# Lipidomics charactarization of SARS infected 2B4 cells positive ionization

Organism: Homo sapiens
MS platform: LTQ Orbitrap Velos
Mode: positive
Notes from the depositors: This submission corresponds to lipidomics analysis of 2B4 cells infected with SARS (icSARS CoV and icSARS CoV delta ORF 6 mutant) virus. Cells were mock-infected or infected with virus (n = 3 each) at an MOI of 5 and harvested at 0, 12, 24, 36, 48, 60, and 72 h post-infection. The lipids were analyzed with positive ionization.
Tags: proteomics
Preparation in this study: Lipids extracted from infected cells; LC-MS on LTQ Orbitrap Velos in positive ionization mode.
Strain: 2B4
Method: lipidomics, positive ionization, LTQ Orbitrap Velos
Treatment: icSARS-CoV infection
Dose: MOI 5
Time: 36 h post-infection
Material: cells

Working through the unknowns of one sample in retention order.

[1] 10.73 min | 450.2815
135.0797[34] (C9H11O+); 136.0831[14]; 209.1162[100] (C12H17O3+); 210.1197[84]; 219.1734[37] (C15H23O+); 265.1787[16] (C16H25O3+ loss of C9H15NO3); 266.1821[29]; 381.2592[7]; 395.2040[14]; 416.3149[6]
Call: Ion formula probably C25H40NO6+. This scan alone may not settle the call.

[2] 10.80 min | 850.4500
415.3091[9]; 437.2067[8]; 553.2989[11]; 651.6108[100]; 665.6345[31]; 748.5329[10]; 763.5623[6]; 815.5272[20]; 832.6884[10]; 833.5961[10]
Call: Ion formula probably C42H69NNaO15+. This scan alone may not settle the call. Some main peaks are unassigned, so the spectrum may be mixed.

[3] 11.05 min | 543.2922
135.0173[12]; 173.0956[18] (C12H13O+); 185.0739[5]; 191.0565[8]; 209.0949[100] (C15H13O+); 341.1793[14]; 375.2150[35] (C22H31O5+ loss of C9H12O3); 469.2239[5]; 525.2599[9]; 526.1493[18]
Call: Ion formula probably C31H43O8+. This scan alone may not settle the call.

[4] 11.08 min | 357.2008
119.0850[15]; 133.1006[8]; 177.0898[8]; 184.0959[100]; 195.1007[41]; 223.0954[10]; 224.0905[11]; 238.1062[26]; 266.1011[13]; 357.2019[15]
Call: Ranked ion formulas (unconfirmed): C17H29N2O6+ (91% of fragment height). Top candidate: [M+H]+ of C17H28N2O6. Assuming C17H29N2O6+: assigned ions: 238.1062 C12H16NO4+, 224.0905 C11H14NO4+, 223.0954 C12H15O4+, 195.1007 C11H15O3+, 184.0959 C9H14NO3+, 177.0898 C11H13O2+, 133.1006 C10H13+, 119.0850 C9H11+.

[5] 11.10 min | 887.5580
269.2261[2]; 282.9781[40]; 341.2808[6] (C22H38NaO+); 343.2145[3]; 603.3191[2]; 605.6072[18]; 627.5649[100] (C40H76NaO3+); 645.6539[3]; 869.5062[8]; 870.4531[3]
Call: A weak lead: PI 36:1, C45H85O13P, [M+Na]+. This scan alone may not settle the call.

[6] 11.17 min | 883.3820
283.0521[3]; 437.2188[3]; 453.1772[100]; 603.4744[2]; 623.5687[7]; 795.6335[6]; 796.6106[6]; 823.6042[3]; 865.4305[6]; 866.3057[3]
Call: Ion formula probably C48H49F2N10O5+.
Candidates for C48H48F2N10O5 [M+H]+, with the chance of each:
Orforglipron, Cc1cc(-n2nc3c(c2-n2ccn(-c4ccc5c(cnn5C)c4F)c2=O)C(C)N(C(=O)c2cc4cc(C5CCOC(C)(C)C5)ccc4n2C2(c4noc(=O)[nH]4)CC2C)CC3)cc(C)c1F 0.25
none of these 0.75

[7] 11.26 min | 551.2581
151.0720[12] (C7H12NaO2+); 153.0876[4] (C7H14NaO2+); 165.0876[5] (C8H14NaO2+); 173.0952[3] (C12H13O+); 221.1161[20] (C13H17O3+); 329.1340[11] (C17H22NaO5+); 331.1496[3] (C17H24NaO5+); 341.1339[8] (C18H22NaO5+); 507.2685[4] (C29H40NaO6+ loss of CO2); 551.2584[100] (precursor)
Call: Ion formula probably C30H40NaO8+. This scan alone may not settle the call.

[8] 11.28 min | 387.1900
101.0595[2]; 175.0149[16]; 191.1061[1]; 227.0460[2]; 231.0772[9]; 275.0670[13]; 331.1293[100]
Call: Ranked ion formulas (unconfirmed): C19H32O6P+ (100% of fragment height).

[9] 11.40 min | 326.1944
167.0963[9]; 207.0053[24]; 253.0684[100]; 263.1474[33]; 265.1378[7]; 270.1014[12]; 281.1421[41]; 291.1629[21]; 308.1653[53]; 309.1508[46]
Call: The ion is C17H28NO5+. This scan alone may not settle the call. Some main peaks are unassigned, so the spectrum may be mixed.

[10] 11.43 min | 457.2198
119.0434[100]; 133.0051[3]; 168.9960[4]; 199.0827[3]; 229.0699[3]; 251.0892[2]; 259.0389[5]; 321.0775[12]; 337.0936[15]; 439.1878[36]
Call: Ion formula probably C26H33O7+. This ion alone may not settle the call. Some main peaks are unassigned, so the spectrum may be mixed.

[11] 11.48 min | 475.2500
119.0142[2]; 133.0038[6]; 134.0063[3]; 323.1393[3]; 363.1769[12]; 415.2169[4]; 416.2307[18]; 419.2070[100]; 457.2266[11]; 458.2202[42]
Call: Ion formula probably C26H36NO7+. The selected precursor is its M+1 isotope peak.

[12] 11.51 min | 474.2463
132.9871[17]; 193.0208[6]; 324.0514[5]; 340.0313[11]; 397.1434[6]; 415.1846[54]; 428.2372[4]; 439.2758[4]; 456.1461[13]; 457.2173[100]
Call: Ion formula probably C26H36NO7+. This scan alone may not settle the call.

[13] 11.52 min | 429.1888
98.9838[2]; 105.0695[2]; 111.0437[3]; 119.0850[56] (C9H11+); 133.0642[52] (C9H9O+); 133.1006[100] (C10H13+); 147.0796[2]; 319.2224[9]; 355.1989[14]; 359.0266[2]
Call: Ion formula probably C24H29O7+.

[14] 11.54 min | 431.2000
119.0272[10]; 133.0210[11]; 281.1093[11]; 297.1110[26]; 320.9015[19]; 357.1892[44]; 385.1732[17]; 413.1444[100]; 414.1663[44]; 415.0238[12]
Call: Ion formula probably C22H32NaO7+. This scan alone may not settle the call. Some main peaks are unassigned, so the spectrum may be mixed.

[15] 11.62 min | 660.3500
145.0334[1]; 173.0332[36]; 191.0535[2]; 457.3188[1]; 475.2587[10]; 493.2429[100] (C29H35NO6+•); 493.8928[3]; 625.2570[27]; 642.4058[5]; 643.3442[13]
Call: The ion is C39H50NO8+. This scan alone may not settle the call.

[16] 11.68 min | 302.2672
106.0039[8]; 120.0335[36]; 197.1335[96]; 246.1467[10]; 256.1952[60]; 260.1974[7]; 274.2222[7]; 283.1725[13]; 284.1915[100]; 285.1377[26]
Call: The ion is C17H36NO3+. This scan alone may not settle the call. Some main peaks are unassigned, so the spectrum may be mixed.

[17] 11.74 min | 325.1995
115.0386[3]; 123.0436[4]; 133.0643[4] (C9H9O+ loss of C9H20O4); 153.0540[3]; 181.0489[5] (C9H9O4+ loss of C9H20O); 209.1163[100] (C12H17O3+ loss of C6H12O2); 237.1111[97] (C13H17O4+ loss of C5H12O); 251.1266[4] (C14H19O4+ loss of C4H10O); 269.1379[8] (C14H21O5+ loss of C4H8); 307.1678[4]
Call: Likely formula C18H28O5 ([M+H]+, ion C18H29O5+).

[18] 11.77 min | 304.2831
97.1009[1] (C7H13+); 106.0858[10] (C4H12NO2+ loss of C13H26O); 111.1164[1] (C8H15+ loss of C9H23NO3); 118.0858[3] (C5H12NO2+ loss of C12H26O); 120.0650[1] (C4H10NO3+ loss of C13H28); 122.0806[3] (C4H12NO3+ loss of C13H26); 198.1927[1]; 256.2622[3] (C16H34NO+ loss of CH4O2); 286.2727[17] (C17H36NO2+ loss of H2O); 304.2833[100] (precursor)
Call: [M+H]+ of C17H37NO3; a weak lead is N,N-bis(2-hydroxyethyl)tridecan-1-amine oxide, CCCCCCCCCCCCC[N+]([O-])(CCO)CCO or something close to it.
Candidates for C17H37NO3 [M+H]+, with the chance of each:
N,N-bis(2-hydroxyethyl)tridecan-1-amine oxide, CCCCCCCCCCCCC[N+]([O-])(CCO)CCO 0.68
none of these 0.32

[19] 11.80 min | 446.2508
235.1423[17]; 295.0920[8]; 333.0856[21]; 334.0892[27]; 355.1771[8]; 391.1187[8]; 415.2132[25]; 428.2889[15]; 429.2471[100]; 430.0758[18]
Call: Ion formula probably C25H36NO6+. This scan alone may not settle the call.

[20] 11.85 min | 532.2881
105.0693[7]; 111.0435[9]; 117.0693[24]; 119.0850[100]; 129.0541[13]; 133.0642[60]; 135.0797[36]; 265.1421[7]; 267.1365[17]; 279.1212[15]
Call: Ranked ion formulas (unconfirmed): C29H42NO8+ (95% of fragment height). Assuming C29H42NO8+: peaks explained: 279.1212 C15H19O5+, 267.1365 C18H19O2+, 265.1421 C15H21O4+, 135.0797 C9H11O+, 133.0642 C9H9O+, 129.0541 C6H9O3+, 119.0850 C9H11+, 117.0693 C9H9+, 111.0435 C6H7O2+, 105.0693 C8H9+.

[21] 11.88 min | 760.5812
184.0270[100] (C8H9O3P+•); 185.1135[2]; 496.2887[2]; 575.5215[9]; 605.6282[4]; 606.5800[29] (C39H76NO3+ loss of C3H7O5P); 619.6206[3]; 725.4200[3]; 742.4387[6]; 743.4703[10]
Call: Probably PC 34:1, C42H82NO8P, as [M+H]+.

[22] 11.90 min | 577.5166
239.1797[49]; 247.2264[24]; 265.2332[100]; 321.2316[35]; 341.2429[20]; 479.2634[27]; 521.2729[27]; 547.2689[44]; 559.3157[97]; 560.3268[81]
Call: The ion is C37H69O4+. This scan alone may not settle the call. Some main peaks are unassigned, so the spectrum may be mixed.

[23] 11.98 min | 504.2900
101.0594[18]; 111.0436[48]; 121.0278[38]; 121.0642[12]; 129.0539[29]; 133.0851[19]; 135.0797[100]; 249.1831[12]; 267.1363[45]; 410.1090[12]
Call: Fragments with one fitting formula: 135.0797 C9H11O+, 133.0851 C6H13O3+, 129.0539 C6H9O3+, 121.0642 C8H9O+, 111.0436 C6H7O2+, 101.0594 C5H9O2+. Ranked ion formulas (unconfirmed): C21H47NO10P+ (90% of fragment height).

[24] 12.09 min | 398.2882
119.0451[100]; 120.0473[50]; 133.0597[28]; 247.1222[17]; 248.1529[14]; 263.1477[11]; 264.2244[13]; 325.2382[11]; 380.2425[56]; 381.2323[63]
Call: Ion formula probably C22H40NO5+. This scan alone may not settle the call. Some main peaks are unassigned, so the spectrum may be mixed.

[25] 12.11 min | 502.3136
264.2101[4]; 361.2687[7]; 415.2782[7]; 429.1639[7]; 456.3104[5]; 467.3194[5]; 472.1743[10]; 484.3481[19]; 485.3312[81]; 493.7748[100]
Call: Ion formula probably C29H44NO6+. This scan alone may not settle the call. Some main peaks are unassigned, so the spectrum may be mixed.

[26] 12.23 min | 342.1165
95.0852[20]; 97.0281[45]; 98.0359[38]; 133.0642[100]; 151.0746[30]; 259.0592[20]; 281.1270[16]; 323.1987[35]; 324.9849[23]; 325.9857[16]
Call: Fragments with one fitting formula: 97.0281 C5H5O2+, 95.0852 C7H11+. Ranked ion formulas (unconfirmed): C15H20NO8+ (59% of fragment height).

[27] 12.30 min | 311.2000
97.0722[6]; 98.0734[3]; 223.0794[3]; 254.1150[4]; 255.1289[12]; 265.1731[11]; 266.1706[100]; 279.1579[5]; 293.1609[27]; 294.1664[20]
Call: Ion formula probably C21H27O2+. This scan alone may not settle the call. Some main peaks are unassigned, so the spectrum may be mixed.

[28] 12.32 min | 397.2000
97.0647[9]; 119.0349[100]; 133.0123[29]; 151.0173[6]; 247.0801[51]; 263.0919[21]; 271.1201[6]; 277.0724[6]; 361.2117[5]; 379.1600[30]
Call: Ion formula probably C24H29O5+. This scan alone may not settle the call.

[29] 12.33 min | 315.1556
133.0642[3] (C9H9O+ loss of C8H15NaO3); 165.0652[2]; 187.1107[2] (C13H15O+ loss of C4H9NaO3); 259.0927[9] (C13H16NaO4+ loss of C4H8); 269.1889[4]; 279.1734[1]; 287.1599[1] (C16H24NaO3+ loss of CO); 297.1448[2] (C17H22NaO3+ loss of H2O); 297.1838[7]; 315.1537[100] (precursor)
Call: Ion formula probably C17H24NaO4+. This ion alone may not settle the call.

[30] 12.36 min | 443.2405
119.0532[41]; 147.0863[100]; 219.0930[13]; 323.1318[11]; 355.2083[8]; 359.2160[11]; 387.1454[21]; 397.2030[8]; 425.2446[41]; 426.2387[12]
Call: Ion formula probably C26H35O6+. This scan alone may not settle the call. Some main peaks are unassigned, so the spectrum may be mixed.
